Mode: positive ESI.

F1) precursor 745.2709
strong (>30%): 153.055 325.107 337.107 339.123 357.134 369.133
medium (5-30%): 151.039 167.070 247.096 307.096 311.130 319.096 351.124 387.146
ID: Best ion formula, uncertain: C37H45O16+. Likely class: 2-arylbenzofuran flavonoids. Retention 5.1 min.
Peaks:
  151.039 C8H7O3+
  153.055 C8H9O3+
  167.070 C9H11O3+
  247.096 C14H15O4+
  319.096 C20H15O4+
  325.107 C19H17O5+
  337.107 C20H17O5+
  339.123 C20H19O5+
  351.124 C21H19O5+
  357.134 C20H21O6+
  369.133 C21H21O6+

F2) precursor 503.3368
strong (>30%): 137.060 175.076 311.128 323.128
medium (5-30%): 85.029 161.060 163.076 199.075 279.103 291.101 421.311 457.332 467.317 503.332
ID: Best ion formula, uncertain: C30H47O6+. Retention 4.8 min.
Peaks:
  85.029 C4H5O2+
  137.060 C8H9O2+
  161.060 C10H9O2+
  163.076 C10H11O2+
  175.076 C11H11O2+
  199.075 C13H11O2+
  421.311 C29H41O2+ (CH6O4 lost)
  457.332 C29H45O4+ (CH2O2 lost)
  467.317 C30H43O4+ (2 H2O lost)
  503.332 C30H47O6+ precursor

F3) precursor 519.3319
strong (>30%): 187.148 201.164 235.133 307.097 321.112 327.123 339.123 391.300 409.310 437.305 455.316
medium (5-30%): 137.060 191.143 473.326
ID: Likely CC1(C)CCC2(C(=O)O)CCC3(C)C(=CCC4C5(C)CC(O)C(O)C(C)(C(=O)O)C5CCC43C)C2C1O or a close isomer (C30H46O7, [M+H]+). Likely class: Prenol lipids. Retention 5.1 min.
Peaks:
  137.060 C8H9O2+
  187.148 C14H19+
  191.143 C13H19O+
  201.164 C15H21+
  235.133 C14H19O3+
  391.300 C28H39O+
  409.310 C28H41O2+
  437.305 C29H41O3+ (CH6O4 lost)
  455.316 C29H43O4+ (CH2O2 + H2O lost)
  473.326 C29H45O5+ (CH2O2 lost)

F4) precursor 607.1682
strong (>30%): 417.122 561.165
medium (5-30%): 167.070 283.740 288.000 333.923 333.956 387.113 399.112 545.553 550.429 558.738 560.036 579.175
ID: Best ion formula, uncertain: C28H31O15+. A better scan would help confirm this. Retention 4.6 min.

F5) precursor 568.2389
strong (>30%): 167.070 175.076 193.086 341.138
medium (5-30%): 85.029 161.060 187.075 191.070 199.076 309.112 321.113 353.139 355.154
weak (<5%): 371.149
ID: Tentatively COc1cc(C2Oc3c(OC)cc(C=CCO)cc3C2COC2OC(CO)C(O)C(O)C2O)cc(OC)c1O or a related isomer (C27H34O12, [M+NH4]+). Likely class: 2-arylbenzofuran flavonoids. Retention 4.7 min.
Peaks:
  85.029 C4H5O2+
  161.060 C10H9O2+
  167.070 C9H11O3+
  175.076 C11H11O2+
  187.075 C12H11O2+
  191.070 C11H11O3+
  193.086 C11H13O3+
  199.076 C13H11O2+
  309.112 C19H17O4+
  341.138 C20H21O5+
  355.154 C21H23O5+
  371.149 C21H23O6+

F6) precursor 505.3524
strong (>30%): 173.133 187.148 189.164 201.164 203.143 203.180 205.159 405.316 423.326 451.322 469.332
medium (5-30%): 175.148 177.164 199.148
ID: Tentatively Arjungenin, CC1(C)CCC2(C(=O)O)CCC3(C)C(=CCC4C5(C)CC(O)C(O)C(C)(CO)C5CCC43C)C2C1O or a related isomer (C30H48O6, [M+H]+). Likely class: Prenol lipids. Retention 5.0 min.
Structure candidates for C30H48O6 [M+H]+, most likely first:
  Myrianthic acid, CC1CCC2(C(=O)O)CCC3(C)C(=CCC4C5(C)CC(O)C(O)C(C)(CO)C5CCC43C)C2C1(C)O 0.15
  Arjungenin, CC1(C)CCC2(C(=O)O)CCC3(C)C(=CCC4C5(C)CC(O)C(O)C(C)(CO)C5CCC43C)C2C1O 0.10
  1,2,3,19-Tetrahydroxyurs-12-en-28-oic acid, CC1CCC2(C(=O)O)CCC3(C)C(=CCC4C5(C)C(O)C(O)C(O)C(C)(C)C5CCC43C)C2C1(C)O 0.04
  none of these 0.71
Peaks:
  173.133 C13H17+
  175.148 C13H19+
  177.164 C13H21+
  187.148 C14H19+
  189.164 C14H21+
  199.148 C15H19+
  201.164 C15H21+
  203.143 C14H19O+
  203.180 C15H23+
  205.159 C14H21O+
  405.316 C29H41O+
  423.326 C29H43O2+ (CH6O4 lost)
  451.322 C30H43O3+ (3 H2O lost)
  469.332 C30H45O4+ (2 H2O lost)

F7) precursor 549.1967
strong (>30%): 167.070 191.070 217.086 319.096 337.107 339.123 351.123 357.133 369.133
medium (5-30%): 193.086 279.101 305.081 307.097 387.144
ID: Tentatively COc1cc(C2Oc3c(OC)cc(C=CC=O)cc3C2COC2OC(CO)C(O)C(O)C2O)cc(OC)c1O or a related isomer (C27H32O12, [M+H]+). Likely class: 2-arylbenzofuran flavonoids. Retention 5.0 min.
Structure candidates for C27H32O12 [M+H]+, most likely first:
  COc1cc(C2Oc3c(OC)cc(C=CC=O)cc3C2COC2OC(CO)C(O)C(O)C2O)cc(OC)c1O 0.27
  none of these 0.73
Peaks:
  167.070 C9H11O3+
  191.070 C11H11O3+
  193.086 C11H13O3+
  217.086 C13H13O3+
  279.101 C18H15O3+
  307.097 C19H15O4+
  337.107 C20H17O5+
  339.123 C20H19O5+
  351.123 C21H19O5+
  357.133 C20H21O6+
  369.133 C21H21O6+
  387.144 C21H23O7+

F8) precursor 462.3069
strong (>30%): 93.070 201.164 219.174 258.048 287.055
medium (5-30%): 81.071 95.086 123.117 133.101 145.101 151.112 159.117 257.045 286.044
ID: Likely formula C23H40O8 ([M+NH4]+, ion C23H44NO8+). A better scan would help confirm this. Retention 4.7 min.
Peaks:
  81.071 C6H9+
  93.070 C7H9+
  95.086 C7H11+
  123.117 C9H15+
  133.101 C10H13+
  145.101 C11H13+
  151.112 C10H15O+
  159.117 C12H15+
  201.164 C15H21+
  219.174 C15H23O+

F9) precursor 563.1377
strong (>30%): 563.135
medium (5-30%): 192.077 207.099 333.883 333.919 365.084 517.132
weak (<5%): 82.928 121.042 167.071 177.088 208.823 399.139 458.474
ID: Best ion formula, uncertain: C24H28NaO14+. Retention 4.3 min.
Peaks:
  167.071 C9H11O3+
  177.088 C9H14NaO2+
  192.077 C11H12O3+•
  207.099 C10H16NaO3+
  365.084 C15H18NaO9+
  517.132 C23H26NaO12+ (CH2O2 lost)
  563.135 C24H28NaO14+ precursor

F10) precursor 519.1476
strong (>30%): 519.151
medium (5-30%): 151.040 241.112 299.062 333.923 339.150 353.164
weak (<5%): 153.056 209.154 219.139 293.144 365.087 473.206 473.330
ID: Composition C23H28NaO12+; not identified further. A better scan would help confirm this. Retention 4.4 min.

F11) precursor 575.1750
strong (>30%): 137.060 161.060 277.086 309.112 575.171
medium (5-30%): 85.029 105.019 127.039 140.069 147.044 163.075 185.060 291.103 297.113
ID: Best ion formula, uncertain: C26H32NaO13+. A better scan would help confirm this. Retention 4.4 min.
Peaks:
  85.029 C4H5O2+
  105.019 C3H5O4+
  127.039 C6H7O3+
  137.060 C8H9O2+
  147.044 C9H7O2+
  161.060 C10H9O2+
  163.075 C10H11O2+
  185.060 C12H9O2+
  277.086 C18H13O3+
  297.113 C18H17O4+
  309.112 C19H17O4+
  575.171 C26H32NaO13+ precursor

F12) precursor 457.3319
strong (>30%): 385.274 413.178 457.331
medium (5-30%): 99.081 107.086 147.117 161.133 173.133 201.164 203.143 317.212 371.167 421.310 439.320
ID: Composition C29H45O4+; not identified further. Retention 4.6 min.
Peaks:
  99.081 C6H11O+
  107.086 C8H11+
  147.117 C11H15+
  161.133 C12H17+
  173.133 C13H17+
  201.164 C15H21+
  203.143 C14H19O+
  317.212 C20H29O3+
  385.274 C25H37O3+ (C4H8O lost)
  421.310 C29H41O2+ (2 H2O lost)
  439.320 C29H43O3+ (H2O lost)
  457.331 C29H45O4+ precursor

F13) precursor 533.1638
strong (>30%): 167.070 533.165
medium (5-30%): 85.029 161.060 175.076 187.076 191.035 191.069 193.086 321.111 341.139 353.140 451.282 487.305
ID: Best ion formula, uncertain: C24H30NaO12+. Retention 4.5 min.
Peaks:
  85.029 C4H5O2+
  161.060 C10H9O2+
  167.070 C9H11O3+
  175.076 C11H11O2+
  187.076 C12H11O2+
  191.035 C10H7O4+
  193.086 C11H13O3+
  341.139 C20H21O5+
  353.140 C21H21O5+
  533.165 C24H30NaO12+ precursor

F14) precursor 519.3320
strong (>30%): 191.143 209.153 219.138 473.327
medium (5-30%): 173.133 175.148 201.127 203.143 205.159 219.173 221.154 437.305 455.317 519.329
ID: Tentatively CC1(C)CCC2(C(=O)O)CCC3(C)C(=CCC4C5(C)CC(O)C(O)C(C)(C(=O)O)C5CCC43C)C2C1O or a related isomer (C30H46O7, [M+H]+). Retention 4.7 min.
Peaks:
  173.133 C13H17+
  175.148 C13H19+
  191.143 C13H19O+
  201.127 C14H17O+
  203.143 C14H19O+
  205.159 C14H21O+
  209.153 C13H21O2+
  219.138 C14H19O2+
  221.154 C14H21O2+
  437.305 C29H41O3+ (CH6O4 lost)
  455.317 C29H43O4+ (CH2O2 + H2O lost)
  473.327 C29H45O5+ (CH2O2 lost)
  519.329 C30H47O7+ precursor

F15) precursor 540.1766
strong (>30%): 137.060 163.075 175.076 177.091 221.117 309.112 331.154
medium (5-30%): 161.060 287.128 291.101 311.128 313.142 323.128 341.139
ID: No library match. Formula candidates: C30H26N3O7+ (score 0.18, explains 97%). Retention 4.7 min.

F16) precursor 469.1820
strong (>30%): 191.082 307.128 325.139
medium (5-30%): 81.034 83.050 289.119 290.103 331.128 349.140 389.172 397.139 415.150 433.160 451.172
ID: Best ion formula, uncertain: C21H29N2O10+. Retention 4.4 min.
Peaks:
  81.034 C5H5O+
  83.050 C5H7O+
  191.082 C10H11N2O2+
  289.119 C15H17N2O4+
  290.103 C15H16NO5+
  307.128 C15H19N2O5+
  325.139 C15H21N2O6+
  331.128 C17H19N2O5+
  349.140 C17H21N2O6+
  389.172 C20H25N2O6+ (CH4O4 lost)
  397.139 C21H21N2O6+ (H8O4 lost)
  415.150 C21H23N2O7+ (3 H2O lost)
  433.160 C21H25N2O8+ (2 H2O lost)
  451.172 C21H27N2O9+ (H2O lost)

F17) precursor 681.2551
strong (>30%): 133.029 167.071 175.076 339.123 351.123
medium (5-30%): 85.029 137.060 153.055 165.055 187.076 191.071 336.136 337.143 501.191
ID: Best ion formula, uncertain: C36H41O13+. Retention 4.9 min.
Peaks:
  85.029 C4H5O2+
  133.029 C8H5O2+
  137.060 C8H9O2+
  153.055 C8H9O3+
  165.055 C9H9O3+
  167.071 C9H11O3+
  175.076 C11H11O2+
  187.076 C12H11O2+
  191.071 C11H11O3+
  336.136 C21H20O4+•
  337.143 C21H21O4+
  339.123 C20H19O5+
  351.123 C21H19O5+
  501.191 C30H29O7+

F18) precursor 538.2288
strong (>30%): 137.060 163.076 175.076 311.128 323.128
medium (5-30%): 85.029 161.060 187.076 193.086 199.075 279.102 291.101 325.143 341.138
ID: Tentatively COc1cc(C2Oc3c(OC)cc(C=CCO)cc3C2COC2OC(CO)C(O)C(O)C2O)ccc1O or a related isomer (C26H32O11, [M+NH4]+). Likely class: 2-arylbenzofuran flavonoids. Retention 4.7 min.
Structure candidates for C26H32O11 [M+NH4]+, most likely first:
  Dehydrodiconiferyl alcohol 4-O-beta-D-glucopyranoside, COc1cc(C2Oc3c(OC)cc(C=CCO)cc3C2CO)ccc1OC1OC(CO)C(O)C(O)C1O 0.30
  COc1cc(C2Oc3c(OC)cc(C=CCO)cc3C2COC2OC(CO)C(O)C(O)C2O)ccc1O 0.05
  COc1cc(C2Oc3c(OC)cc(C=CCOC4OC(CO)C(O)C(O)C4O)cc3C2CO)ccc1O 0.05
  none of these 0.60
Peaks:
  85.029 C4H5O2+
  137.060 C8H9O2+
  161.060 C10H9O2+
  163.076 C10H11O2+
  175.076 C11H11O2+
  187.076 C12H11O2+
  193.086 C11H13O3+
  199.075 C13H11O2+
  279.102 C18H15O3+
  291.101 C19H15O3+
  311.128 C19H19O4+
  325.143 C20H21O4+
  341.138 C20H21O5+

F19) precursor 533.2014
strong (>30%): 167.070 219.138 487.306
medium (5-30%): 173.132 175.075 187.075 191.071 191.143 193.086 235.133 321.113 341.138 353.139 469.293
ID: Composition C27H33O11+; not identified further. A better scan would help confirm this. Retention 4.6 min.
Peaks:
  167.070 C9H11O3+
  173.132 C13H17+
  175.075 C11H11O2+
  187.075 C12H11O2+
  191.071 C11H11O3+
  191.143 C13H19O+
  193.086 C11H13O3+
  219.138 C14H19O2+
  235.133 C14H19O3+
  321.113 C20H17O4+
  341.138 C20H21O5+
  353.139 C21H21O5+

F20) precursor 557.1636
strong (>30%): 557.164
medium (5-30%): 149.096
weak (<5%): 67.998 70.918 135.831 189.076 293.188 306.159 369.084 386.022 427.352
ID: Likely formula C26H30O12 ([M+Na]+, ion C26H30NaO12+). A better scan would help confirm this. Retention 5.0 min.
Peaks:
  149.096 C10H13O+
  189.076 C8H13O5+
  293.188 C19H26NaO+
  306.159 C19H23NaO2+•
  557.164 C26H30NaO12+ precursor

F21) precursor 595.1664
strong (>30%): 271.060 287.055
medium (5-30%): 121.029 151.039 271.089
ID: Tentatively CC1OC(Oc2cc3c(OC4OC(CO)C(O)C(O)C4O)cc(O)cc3[o+]c2-c2ccc(O)c(O)c2)C(O)C(O)C1O or a related isomer (C27H31O15, [M]+). Likely class: Flavonoids. Retention 4.4 min.
Peaks:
  121.029 C7H5O2+
  151.039 C8H7O3+
  271.060 C15H11O5+
  287.055 C15H11O6+

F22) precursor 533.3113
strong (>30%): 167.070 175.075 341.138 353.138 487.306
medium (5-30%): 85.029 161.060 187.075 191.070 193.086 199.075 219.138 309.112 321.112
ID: Likely formula C30H44O8 ([M+H]+, ion C30H45O8+). Retention 4.6 min.
Peaks:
  85.029 C4H5O2+
  161.060 C10H9O2+
  167.070 C9H11O3+
  175.075 C11H11O2+
  187.075 C12H11O2+
  191.070 C11H11O3+
  193.086 C11H13O3+
  199.075 C13H11O2+
  219.138 C14H19O2+
  487.306 C29H43O6+ (CH2O2 lost)

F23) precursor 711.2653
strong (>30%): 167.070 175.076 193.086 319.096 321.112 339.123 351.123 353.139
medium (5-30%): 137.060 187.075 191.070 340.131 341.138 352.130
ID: Best ion formula, uncertain: C37H43O14+. Retention 4.9 min.
Peaks:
  137.060 C8H9O2+
  167.070 C9H11O3+
  175.076 C11H11O2+
  187.075 C12H11O2+
  191.070 C11H11O3+
  193.086 C11H13O3+
  319.096 C20H15O4+
  321.112 C20H17O4+
  339.123 C20H19O5+
  340.131 C20H20O5+•
  341.138 C20H21O5+
  351.123 C21H19O5+
  352.130 C21H20O5+•
  353.139 C21H21O5+

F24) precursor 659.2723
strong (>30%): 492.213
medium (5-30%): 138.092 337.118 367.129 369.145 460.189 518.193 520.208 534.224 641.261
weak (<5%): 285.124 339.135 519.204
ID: Best ion formula, uncertain: C35H39N4O9+. Retention 5.1 min.
Peaks:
  138.092 C8H12NO+
  285.124 C16H17N2O3+
  337.118 C19H17N2O4+
  339.135 C19H19N2O4+
  367.129 C20H19N2O5+
  369.145 C20H21N2O5+
  492.213 C27H30N3O6+
  518.193 C28H28N3O7+
  520.208 C28H30N3O7+
  534.224 C29H32N3O7+
  641.261 C35H37N4O8+ (H2O lost)

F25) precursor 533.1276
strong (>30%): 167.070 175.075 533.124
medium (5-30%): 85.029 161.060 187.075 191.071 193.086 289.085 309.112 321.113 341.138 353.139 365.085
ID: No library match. Formula candidates: C23H26NaO13+ (score 0.48, explains 91%). Retention 4.5 min.

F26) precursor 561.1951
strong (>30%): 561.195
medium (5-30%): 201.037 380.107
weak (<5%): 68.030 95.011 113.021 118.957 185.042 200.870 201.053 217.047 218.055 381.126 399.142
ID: Tentatively COc1cc(C(O)C(COC2OC(CO)C(O)C(O)C2O)Oc2ccc(C=CCO)cc2OC)ccc1O or a related isomer (C26H34O12, [M+Na]+). Likely class: Lignan glycosides. Retention 4.5 min.
Peaks:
  95.011 C3H4NaO2+
  113.021 C3H6NaO3+
  185.042 C6H10NaO5+
  201.037 C6H10NaO6+
  201.053 C10H10NaO3+
  217.047 C10H10NaO4+
  218.055 C10H11NaO4+•
  380.107 C16H21NaO9+•
  399.142 C20H24NaO7+
  561.195 C26H34NaO12+ precursor

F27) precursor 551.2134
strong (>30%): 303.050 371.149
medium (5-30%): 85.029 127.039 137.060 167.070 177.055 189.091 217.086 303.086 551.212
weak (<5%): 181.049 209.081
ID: Best ion formula, uncertain: C27H35O12+. Retention 4.8 min.
Peaks:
  85.029 C4H5O2+
  127.039 C6H7O3+
  137.060 C8H9O2+
  167.070 C9H11O3+
  177.055 C10H9O3+
  181.049 C9H9O4+
  189.091 C12H13O2+
  209.081 C11H13O4+
  217.086 C13H13O3+
  303.050 C15H11O7+
  303.086 C16H15O6+
  371.149 C21H23O6+
  551.212 C27H35O12+ precursor

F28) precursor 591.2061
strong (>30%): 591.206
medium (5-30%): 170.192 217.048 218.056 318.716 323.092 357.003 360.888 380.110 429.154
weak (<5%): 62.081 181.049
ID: Best ion formula, uncertain: C27H36NaO13+. Retention 4.5 min.
Peaks:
  181.049 C9H9O4+
  217.048 C10H10NaO4+
  218.056 C10H11NaO4+•
  323.092 C19H15O5+
  380.110 C18H20O9+•
  429.154 C23H25O8+
  591.206 C27H36NaO13+ precursor

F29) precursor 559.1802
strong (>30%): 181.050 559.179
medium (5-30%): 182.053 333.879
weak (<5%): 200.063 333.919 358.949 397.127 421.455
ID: Best ion formula, uncertain: C26H32NaO12+. A better scan would help confirm this. Retention 4.3 min.
Peaks:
  181.050 C9H9O4+
  397.127 C20H22NaO7+
  559.179 C26H32NaO12+ precursor

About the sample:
Organism or sample type: Monarda punctata
MS platform: Orbitrap Fusion
Sample: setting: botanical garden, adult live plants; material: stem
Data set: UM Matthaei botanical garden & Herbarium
